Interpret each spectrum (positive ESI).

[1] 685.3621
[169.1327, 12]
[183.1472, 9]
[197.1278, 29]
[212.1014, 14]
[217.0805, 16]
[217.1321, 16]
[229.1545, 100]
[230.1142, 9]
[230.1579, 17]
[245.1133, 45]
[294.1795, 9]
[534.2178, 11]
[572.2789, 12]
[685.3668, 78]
By mass alone: 169.1327 C9H17N2O+. RT = 4.9 min

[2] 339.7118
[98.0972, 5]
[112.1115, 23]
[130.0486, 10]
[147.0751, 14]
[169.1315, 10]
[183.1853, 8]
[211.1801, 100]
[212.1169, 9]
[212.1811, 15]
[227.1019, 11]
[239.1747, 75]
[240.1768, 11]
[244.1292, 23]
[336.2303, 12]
By mass alone: 130.0486 C5H8NO3+, 112.1115 C7H14N+. RT = 5.3 min

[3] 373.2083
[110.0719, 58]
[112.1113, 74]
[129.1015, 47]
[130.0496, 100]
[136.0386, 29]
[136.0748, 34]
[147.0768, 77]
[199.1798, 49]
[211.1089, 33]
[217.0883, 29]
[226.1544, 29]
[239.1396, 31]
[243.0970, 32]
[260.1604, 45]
By mass alone: 136.0748 C8H10NO+, 130.0496 C5H8NO3+, 129.1015 C6H13N2O+, 112.1113 C7H14N+. Possible markers: 136.0748 (tyrosine immonium). RT = 3.5 min

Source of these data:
Organism or sample type: Staphylococcus aureus
Mass spectrometer: maXis
Study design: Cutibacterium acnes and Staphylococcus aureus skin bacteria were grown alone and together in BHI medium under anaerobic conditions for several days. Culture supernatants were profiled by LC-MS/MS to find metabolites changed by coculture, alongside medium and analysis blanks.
Sample: material: culture supernatant; extract: methanol-water (4:1); strain: JE2; treatment: monoculture; medium: BHI broth, anaerobic; time: day 6
Dataset: C.acnes and S.aureus BHI coculture
Keywords: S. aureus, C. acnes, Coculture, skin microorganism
